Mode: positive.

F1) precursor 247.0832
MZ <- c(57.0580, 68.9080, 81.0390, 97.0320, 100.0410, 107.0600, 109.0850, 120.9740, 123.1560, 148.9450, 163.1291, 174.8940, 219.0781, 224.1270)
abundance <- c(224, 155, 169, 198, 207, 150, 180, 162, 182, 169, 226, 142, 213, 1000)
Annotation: Not annotated. RT = 116 s

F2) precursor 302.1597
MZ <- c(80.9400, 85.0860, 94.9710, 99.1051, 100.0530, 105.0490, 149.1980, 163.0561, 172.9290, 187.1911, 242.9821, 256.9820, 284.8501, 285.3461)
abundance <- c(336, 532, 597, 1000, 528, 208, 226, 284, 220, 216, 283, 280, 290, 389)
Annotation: Ion formula C14H24NO6+; adduct and structure open. A better scan would help confirm this. Much of the strong signal is not assigned to this ion. RT = 117 s

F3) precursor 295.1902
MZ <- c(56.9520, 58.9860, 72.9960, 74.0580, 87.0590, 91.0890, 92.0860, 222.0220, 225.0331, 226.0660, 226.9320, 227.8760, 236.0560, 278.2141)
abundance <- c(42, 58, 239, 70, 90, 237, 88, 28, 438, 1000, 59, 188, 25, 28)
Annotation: Likely siloxane background ion. A better scan would help confirm this. RT = 117 s

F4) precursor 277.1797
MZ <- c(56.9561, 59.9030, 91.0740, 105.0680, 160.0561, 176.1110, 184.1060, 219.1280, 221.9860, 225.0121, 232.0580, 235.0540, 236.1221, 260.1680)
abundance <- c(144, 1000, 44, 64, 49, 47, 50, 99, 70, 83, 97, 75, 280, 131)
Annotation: Tentative composition C17H25O3+. This ion alone may not settle the call. Much of the strong signal is not assigned to this ion. RT = 117 s

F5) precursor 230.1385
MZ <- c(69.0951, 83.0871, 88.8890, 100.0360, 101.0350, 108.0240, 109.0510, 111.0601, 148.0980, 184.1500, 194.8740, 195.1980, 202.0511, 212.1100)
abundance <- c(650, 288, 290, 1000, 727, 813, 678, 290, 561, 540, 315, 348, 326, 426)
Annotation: Tentative composition C11H20NO4+. RT = 117 s

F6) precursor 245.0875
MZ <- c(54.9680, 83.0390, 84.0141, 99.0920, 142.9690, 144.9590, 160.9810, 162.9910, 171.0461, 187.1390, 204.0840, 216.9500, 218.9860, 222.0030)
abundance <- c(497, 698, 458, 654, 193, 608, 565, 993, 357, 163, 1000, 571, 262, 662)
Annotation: Unknown. RT = 117 s

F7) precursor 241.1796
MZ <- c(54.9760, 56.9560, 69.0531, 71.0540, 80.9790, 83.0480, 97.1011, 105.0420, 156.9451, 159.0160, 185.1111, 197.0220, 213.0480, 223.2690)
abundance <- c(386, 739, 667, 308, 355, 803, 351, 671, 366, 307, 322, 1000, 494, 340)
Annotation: No annotation. RT = 118 s

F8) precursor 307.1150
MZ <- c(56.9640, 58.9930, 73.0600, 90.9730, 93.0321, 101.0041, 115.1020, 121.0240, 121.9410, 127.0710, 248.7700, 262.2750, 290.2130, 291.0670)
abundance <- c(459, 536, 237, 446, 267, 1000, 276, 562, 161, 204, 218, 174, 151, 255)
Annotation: Tentative composition C14H20NaO6+. This ion alone may not settle the call. Much of the strong signal is not assigned to this ion. RT = 118 s

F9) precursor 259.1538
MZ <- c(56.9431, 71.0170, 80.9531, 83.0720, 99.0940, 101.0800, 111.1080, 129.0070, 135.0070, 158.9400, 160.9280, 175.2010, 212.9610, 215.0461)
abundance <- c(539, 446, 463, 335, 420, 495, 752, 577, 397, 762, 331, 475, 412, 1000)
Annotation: Unknown. RT = 118 s

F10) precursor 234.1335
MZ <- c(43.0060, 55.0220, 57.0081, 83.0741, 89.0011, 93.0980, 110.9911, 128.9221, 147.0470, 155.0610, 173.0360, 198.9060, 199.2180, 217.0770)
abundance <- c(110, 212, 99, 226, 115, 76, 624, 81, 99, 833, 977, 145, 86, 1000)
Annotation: Tentative composition C10H20NO5+. A better scan would help confirm this. Much of the strong signal is not assigned to this ion. RT = 120 s

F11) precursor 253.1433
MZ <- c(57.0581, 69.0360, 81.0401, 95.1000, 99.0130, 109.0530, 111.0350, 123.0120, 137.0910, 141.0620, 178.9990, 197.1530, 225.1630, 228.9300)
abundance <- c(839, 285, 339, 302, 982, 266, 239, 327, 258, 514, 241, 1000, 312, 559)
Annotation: Tentative composition C14H21O4+. Much of the strong signal is not assigned to this ion. RT = 120 s

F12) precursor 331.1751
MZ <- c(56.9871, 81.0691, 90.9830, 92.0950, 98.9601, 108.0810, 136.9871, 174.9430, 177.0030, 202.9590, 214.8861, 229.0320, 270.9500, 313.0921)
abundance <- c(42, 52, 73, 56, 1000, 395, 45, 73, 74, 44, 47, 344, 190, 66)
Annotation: No annotation. RT = 120 s

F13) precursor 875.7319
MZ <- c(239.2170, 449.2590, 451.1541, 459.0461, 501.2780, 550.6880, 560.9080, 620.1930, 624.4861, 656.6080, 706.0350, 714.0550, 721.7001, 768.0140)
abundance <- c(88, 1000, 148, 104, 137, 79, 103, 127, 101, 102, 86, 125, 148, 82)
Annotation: Tentative composition C52H100NaO8+. This ion alone may not settle the call. Much of the strong signal is not assigned to this ion. RT = 120 s

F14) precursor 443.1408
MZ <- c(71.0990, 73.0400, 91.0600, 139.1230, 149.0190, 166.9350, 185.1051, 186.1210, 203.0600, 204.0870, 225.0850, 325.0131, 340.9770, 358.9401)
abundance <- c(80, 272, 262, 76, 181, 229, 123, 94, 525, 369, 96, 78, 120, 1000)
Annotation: No confident match or formula. RT = 120 s

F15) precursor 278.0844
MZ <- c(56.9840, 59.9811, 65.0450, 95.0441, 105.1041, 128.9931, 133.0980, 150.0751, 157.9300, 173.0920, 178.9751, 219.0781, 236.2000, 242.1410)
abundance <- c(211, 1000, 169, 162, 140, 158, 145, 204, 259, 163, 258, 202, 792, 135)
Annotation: Unassigned. RT = 120 s

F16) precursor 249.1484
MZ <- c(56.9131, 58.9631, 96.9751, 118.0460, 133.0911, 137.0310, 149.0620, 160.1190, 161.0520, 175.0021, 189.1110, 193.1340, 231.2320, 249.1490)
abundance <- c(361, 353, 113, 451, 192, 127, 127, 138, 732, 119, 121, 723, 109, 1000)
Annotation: Tentative composition C15H21O3+. Much of the strong signal is not assigned to this ion. RT = 120 s

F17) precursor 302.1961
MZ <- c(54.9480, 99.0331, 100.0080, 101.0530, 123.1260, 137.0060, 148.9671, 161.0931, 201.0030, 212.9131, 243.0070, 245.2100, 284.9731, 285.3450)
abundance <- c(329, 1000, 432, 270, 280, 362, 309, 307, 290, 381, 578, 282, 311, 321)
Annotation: Tentative composition C15H28NO5+. Much of the strong signal is not assigned to this ion. RT = 120 s

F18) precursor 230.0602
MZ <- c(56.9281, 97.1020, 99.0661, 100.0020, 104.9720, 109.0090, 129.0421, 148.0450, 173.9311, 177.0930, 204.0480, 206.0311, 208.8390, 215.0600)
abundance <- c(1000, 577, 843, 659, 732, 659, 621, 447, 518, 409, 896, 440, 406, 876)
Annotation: Unassigned. RT = 120 s

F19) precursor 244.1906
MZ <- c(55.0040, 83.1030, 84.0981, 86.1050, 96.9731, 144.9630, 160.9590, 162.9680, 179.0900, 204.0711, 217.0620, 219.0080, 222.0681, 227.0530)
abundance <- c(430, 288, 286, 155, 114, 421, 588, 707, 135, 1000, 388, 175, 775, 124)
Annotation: Tentative composition C13H26NO3+. Much of the strong signal is not assigned to this ion. RT = 121 s

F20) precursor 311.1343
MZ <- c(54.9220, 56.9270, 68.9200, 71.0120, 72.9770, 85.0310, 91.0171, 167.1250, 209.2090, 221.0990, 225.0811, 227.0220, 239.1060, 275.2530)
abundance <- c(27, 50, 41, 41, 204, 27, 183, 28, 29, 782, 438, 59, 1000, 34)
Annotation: Likely siloxane background ion. A better scan would help confirm this. RT = 121 s

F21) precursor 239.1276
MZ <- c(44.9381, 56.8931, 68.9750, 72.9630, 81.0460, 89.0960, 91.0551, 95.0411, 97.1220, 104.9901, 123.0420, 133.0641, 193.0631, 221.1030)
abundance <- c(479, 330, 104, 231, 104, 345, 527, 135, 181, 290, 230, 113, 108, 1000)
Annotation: Unassigned. RT = 121 s

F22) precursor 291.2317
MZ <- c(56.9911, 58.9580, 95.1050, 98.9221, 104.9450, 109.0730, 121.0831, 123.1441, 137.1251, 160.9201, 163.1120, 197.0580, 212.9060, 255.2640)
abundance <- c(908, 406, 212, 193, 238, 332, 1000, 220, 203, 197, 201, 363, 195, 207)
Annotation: Tentative composition C19H31O2+. Much of the strong signal is not assigned to this ion. RT = 121 s

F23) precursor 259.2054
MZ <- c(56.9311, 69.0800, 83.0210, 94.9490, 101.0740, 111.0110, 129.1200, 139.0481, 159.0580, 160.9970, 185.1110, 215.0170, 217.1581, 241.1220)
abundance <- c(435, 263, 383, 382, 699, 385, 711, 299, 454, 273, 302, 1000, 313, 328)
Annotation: Mass differences fit C3H6 to 217.1581. RT = 121 s

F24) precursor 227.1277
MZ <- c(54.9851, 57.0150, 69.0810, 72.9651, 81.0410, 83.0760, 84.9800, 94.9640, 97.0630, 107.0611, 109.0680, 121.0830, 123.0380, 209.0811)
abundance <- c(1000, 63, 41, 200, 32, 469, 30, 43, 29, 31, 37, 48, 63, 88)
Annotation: Ion formula C12H19O4+; adduct and structure open. A better scan would help confirm this. Much of the strong signal is not assigned to this ion. RT = 122 s

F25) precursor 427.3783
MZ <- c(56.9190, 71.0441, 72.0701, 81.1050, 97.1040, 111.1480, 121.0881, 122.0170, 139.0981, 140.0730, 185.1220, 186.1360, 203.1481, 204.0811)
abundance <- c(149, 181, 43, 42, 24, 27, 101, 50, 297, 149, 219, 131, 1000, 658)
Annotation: Ion formula C26H51O4+; adduct and structure open. A better scan would help confirm this. Much of the strong signal is not assigned to this ion. RT = 122 s

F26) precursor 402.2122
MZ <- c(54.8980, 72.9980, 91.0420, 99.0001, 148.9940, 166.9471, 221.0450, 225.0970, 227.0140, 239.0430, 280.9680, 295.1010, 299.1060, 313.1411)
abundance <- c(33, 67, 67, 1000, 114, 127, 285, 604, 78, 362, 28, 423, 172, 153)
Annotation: Likely siloxane background ion. A better scan would help confirm this. RT = 122 s

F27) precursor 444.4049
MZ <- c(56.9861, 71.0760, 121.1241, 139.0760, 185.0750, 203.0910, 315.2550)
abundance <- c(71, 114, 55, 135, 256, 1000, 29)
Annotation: Ion formula C26H54NO4+; adduct and structure open. A better scan would help confirm this. Much of the strong signal is not assigned to this ion. RT = 122 s

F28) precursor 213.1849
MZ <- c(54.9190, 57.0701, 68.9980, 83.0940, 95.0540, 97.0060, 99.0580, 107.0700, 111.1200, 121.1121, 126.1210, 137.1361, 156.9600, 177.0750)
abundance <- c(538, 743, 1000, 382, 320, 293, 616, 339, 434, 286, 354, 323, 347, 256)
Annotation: Tentative composition C13H25O2+. Much of the strong signal is not assigned to this ion. RT = 122 s

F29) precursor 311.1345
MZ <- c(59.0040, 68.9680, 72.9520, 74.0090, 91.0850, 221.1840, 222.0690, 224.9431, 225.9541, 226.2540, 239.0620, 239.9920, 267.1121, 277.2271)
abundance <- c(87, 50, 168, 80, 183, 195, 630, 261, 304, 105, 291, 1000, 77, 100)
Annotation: Likely siloxane background ion. A better scan would help confirm this. RT = 122 s

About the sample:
Species: Homo sapiens
Acquired on: Orbitrap Eclipse
Method: MS/MS in quadrupole linear ion trap
Material: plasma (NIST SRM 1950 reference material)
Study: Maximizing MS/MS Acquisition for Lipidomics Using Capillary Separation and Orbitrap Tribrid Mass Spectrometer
